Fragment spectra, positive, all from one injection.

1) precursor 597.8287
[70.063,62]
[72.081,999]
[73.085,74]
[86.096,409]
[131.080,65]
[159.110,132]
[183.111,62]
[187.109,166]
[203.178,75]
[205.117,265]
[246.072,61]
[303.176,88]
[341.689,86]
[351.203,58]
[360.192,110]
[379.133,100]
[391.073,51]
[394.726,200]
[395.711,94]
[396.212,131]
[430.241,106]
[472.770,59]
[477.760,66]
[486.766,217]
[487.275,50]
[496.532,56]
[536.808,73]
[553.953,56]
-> By mass alone: 131.080 C5H11N2O2+, 86.096 C5H12N+, 72.081 C4H10N+. Formula: undetermined. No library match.

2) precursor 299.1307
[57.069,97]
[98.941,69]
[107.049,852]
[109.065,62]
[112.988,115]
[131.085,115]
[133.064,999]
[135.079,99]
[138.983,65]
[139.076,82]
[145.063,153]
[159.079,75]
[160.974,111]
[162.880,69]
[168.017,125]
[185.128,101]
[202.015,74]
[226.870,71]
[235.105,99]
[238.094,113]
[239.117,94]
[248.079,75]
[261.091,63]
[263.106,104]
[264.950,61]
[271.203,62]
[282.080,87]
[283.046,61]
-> By mass alone: 131.085 C10H11+, 57.069 C4H9+. Formula: undetermined. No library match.

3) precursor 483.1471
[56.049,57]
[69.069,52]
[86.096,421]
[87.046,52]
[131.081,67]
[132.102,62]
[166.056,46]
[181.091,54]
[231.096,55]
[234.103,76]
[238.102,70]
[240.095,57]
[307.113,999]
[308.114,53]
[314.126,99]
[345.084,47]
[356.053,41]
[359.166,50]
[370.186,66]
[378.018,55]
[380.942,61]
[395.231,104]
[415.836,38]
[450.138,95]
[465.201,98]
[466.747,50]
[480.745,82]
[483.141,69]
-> Precursor loses C6H8O6 to 307.113. By mass alone: 131.081 C5H11N2O2+, 86.096 C5H12N+, 69.069 C5H9+, 56.049 C3H6N+. Formula: undetermined. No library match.

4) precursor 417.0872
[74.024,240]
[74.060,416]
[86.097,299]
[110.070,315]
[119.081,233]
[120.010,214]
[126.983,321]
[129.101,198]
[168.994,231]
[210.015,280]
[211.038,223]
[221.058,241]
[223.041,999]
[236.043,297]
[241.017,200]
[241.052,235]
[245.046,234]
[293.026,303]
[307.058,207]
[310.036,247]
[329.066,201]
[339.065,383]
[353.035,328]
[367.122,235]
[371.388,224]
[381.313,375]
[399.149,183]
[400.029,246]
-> Precursor loses C6H8O6 to 241.052. By mass alone: 119.081 C4H11N2O2+, 86.097 C5H12N+, 74.060 C3H8NO+, 74.024 C2H4NO2+. Candidate ion formulas, none certain: C18H17N4O6S+ 0.08. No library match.

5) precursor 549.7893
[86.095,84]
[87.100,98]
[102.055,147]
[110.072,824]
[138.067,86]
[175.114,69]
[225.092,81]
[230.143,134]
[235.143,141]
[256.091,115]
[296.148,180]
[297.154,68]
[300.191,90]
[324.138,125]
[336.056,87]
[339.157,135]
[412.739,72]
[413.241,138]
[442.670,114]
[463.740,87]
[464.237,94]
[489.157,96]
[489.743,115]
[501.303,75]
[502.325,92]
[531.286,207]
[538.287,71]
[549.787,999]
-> By mass alone: 102.055 C4H8NO2+. Formula: undetermined. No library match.

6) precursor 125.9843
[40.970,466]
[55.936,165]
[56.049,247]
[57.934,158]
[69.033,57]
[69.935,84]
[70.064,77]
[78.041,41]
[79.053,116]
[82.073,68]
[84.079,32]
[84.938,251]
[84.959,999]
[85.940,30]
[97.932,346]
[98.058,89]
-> Likely inorganic or metal-containing ion. Estimated probability 0.80.

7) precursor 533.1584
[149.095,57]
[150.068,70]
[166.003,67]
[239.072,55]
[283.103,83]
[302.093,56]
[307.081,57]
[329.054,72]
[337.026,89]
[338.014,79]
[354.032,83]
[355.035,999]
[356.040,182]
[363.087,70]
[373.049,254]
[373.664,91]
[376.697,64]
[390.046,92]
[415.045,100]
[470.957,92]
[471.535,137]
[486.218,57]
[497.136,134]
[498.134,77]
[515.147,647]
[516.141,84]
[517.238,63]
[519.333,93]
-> Precursor loses H2O to 515.147, 2 H2O to 497.136. Candidate ion formulas, none certain: C28H25N2O9+ 0.19. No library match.

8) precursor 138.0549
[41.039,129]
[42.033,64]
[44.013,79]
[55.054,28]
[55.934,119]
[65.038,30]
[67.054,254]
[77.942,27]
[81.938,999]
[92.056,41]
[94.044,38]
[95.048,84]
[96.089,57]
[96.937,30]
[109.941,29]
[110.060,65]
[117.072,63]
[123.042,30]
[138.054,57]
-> Best ion formula, uncertain: C7H8NO2+. Much of the strong signal is not assigned to this ion.

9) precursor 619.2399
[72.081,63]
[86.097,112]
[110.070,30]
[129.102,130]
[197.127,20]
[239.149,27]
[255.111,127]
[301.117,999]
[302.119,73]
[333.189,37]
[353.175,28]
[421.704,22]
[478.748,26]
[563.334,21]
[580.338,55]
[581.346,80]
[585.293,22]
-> By mass alone: 86.097 C5H12N+, 72.081 C4H10N+. Formula: undetermined. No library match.

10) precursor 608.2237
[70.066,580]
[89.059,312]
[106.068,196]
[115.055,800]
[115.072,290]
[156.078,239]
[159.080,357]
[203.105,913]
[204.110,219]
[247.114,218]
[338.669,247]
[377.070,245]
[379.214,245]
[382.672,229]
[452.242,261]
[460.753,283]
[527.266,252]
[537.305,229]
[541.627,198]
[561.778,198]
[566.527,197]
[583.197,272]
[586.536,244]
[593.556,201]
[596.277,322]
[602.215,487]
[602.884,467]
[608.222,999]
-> By mass alone: 115.055 C9H7+, 89.059 C4H9O2+. Formula: undetermined. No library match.

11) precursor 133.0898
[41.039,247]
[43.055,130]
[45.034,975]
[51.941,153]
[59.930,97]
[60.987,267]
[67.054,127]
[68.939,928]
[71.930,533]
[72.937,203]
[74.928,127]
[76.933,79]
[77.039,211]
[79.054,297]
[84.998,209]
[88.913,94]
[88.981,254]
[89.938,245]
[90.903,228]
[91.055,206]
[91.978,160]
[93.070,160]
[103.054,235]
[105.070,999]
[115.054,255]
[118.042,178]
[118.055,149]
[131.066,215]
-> By mass alone: 105.070 C8H9+, 103.054 C8H7+, 93.070 C7H9+, 91.055 C7H7+, 79.054 C6H7+, 77.039 C6H5+, 67.054 C5H7+. Formula: undetermined. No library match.

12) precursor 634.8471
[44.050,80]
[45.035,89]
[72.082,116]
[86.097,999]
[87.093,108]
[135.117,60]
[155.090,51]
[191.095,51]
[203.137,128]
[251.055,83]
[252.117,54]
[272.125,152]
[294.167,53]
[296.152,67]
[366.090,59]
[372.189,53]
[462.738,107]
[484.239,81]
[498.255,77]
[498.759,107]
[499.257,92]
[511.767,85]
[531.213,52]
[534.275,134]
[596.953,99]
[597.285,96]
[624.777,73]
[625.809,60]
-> By mass alone: 135.117 C10H15+, 86.097 C5H12N+, 72.082 C4H10N+, 45.035 C2H5O+, 44.050 C2H6N+. Formula: undetermined. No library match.

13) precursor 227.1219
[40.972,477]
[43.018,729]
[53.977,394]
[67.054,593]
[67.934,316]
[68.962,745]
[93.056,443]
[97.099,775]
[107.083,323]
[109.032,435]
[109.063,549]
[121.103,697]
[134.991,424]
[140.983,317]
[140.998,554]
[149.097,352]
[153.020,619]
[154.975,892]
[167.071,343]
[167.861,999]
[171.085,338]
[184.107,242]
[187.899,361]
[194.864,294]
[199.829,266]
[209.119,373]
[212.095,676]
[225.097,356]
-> By mass alone: 67.054 C5H7+, 43.018 C2H3O+. Formula: undetermined. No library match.

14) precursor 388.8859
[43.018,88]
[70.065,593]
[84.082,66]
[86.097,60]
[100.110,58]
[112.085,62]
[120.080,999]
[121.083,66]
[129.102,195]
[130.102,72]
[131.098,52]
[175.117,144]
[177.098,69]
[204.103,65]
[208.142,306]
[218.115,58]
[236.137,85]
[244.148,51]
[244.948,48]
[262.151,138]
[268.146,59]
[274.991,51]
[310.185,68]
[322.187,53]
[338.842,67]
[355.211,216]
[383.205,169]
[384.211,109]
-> By mass alone: 120.080 C8H10N+, 86.097 C5H12N+, 84.082 C5H10N+, 70.065 C4H8N+, 43.018 C2H3O+. Formula: undetermined. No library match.

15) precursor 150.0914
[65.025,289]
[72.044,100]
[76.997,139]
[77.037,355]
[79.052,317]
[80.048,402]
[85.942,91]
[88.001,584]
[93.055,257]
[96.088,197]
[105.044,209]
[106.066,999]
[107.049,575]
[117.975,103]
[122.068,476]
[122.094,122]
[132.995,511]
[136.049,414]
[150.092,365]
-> Likely formula C9H11NO ([M+H]+, ion C9H12NO+). Much of the strong signal is not assigned to this ion.

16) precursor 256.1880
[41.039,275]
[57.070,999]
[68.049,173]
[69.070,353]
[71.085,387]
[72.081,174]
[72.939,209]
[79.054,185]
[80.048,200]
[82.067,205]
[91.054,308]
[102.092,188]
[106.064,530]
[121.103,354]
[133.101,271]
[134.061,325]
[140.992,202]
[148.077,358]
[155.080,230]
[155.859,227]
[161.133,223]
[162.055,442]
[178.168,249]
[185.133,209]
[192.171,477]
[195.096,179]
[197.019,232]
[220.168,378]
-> Precursor loses 2 H2O to 220.168, CH2O2 + H2O to 192.171. By mass alone: 102.092 C5H12NO+, 72.081 C4H10N+, 71.085 C5H11+, 57.070 C4H9+, 41.039 C3H5+. Formula: undetermined. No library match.

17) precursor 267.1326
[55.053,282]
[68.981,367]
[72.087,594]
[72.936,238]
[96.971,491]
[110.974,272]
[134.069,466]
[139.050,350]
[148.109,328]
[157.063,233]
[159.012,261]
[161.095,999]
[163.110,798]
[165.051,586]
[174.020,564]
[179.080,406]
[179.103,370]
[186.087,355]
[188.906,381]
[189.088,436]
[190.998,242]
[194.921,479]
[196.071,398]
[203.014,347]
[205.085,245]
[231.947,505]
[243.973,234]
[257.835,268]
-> By mass alone: 139.050 C6H7N2O2+, 55.053 C4H7+. Formula: undetermined. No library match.

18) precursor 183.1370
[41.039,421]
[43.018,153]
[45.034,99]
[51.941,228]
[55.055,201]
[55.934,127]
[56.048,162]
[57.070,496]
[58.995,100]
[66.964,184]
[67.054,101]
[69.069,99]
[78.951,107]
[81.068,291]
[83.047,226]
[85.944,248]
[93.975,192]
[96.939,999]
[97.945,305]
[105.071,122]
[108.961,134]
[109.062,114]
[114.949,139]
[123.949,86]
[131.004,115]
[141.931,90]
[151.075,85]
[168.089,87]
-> Best ion formula, uncertain: C11H19O2+. The call may need more than this one scan. Much of the strong signal is not assigned to this ion.

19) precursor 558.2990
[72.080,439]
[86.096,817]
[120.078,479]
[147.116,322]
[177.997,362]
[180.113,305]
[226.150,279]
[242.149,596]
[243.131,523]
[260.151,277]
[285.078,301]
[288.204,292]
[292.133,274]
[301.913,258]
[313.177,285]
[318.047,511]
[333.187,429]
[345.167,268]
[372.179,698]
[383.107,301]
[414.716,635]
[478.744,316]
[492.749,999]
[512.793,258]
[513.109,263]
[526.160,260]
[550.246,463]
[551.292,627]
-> By mass alone: 86.096 C5H12N+, 72.080 C4H10N+. Formula: undetermined. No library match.

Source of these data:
Organism: Homo sapiens
Mass spectrometer: 6545 Q-TOF LC/MS
Title: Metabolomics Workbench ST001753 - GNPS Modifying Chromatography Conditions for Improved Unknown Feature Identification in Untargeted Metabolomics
